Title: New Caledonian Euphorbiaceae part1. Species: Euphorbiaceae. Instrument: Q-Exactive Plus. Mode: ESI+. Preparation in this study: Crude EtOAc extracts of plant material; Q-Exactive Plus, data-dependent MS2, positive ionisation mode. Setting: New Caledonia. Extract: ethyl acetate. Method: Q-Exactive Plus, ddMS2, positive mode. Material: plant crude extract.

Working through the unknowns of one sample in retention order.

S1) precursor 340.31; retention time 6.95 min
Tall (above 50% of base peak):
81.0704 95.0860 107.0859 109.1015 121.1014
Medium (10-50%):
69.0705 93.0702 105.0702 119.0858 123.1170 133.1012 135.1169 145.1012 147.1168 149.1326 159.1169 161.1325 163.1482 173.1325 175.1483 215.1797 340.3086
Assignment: Fragments with one fitting formula: 119.0858 C9H11+, 109.1015 C8H13+, 107.0859 C8H11+, 105.0702 C8H9+, 95.0860 C7H11+, 93.0702 C7H9+, 81.0704 C6H9+, 69.0705 C5H9+.

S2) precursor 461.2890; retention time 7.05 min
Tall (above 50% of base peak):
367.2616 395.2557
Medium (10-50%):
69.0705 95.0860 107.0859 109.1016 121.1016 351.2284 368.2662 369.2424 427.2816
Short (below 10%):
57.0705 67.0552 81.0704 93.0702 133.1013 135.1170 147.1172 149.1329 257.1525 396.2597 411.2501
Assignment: Fragments with one fitting formula: 109.1016 C8H13+, 107.0859 C8H11+, 95.0860 C7H11+, 81.0704 C6H9+, 69.0705 C5H9+.

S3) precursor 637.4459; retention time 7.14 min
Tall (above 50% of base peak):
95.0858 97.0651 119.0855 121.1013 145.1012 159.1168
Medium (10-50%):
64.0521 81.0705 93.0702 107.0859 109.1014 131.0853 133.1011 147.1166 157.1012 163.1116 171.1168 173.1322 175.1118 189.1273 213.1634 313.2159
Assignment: Fragments with one fitting formula: 173.1322 C13H17+, 171.1168 C13H15+, 159.1168 C12H15+, 145.1012 C11H13+, 119.0855 C9H11+, 107.0859 C8H11+, 97.0651 C6H9O+, 95.0858 C7H11+.
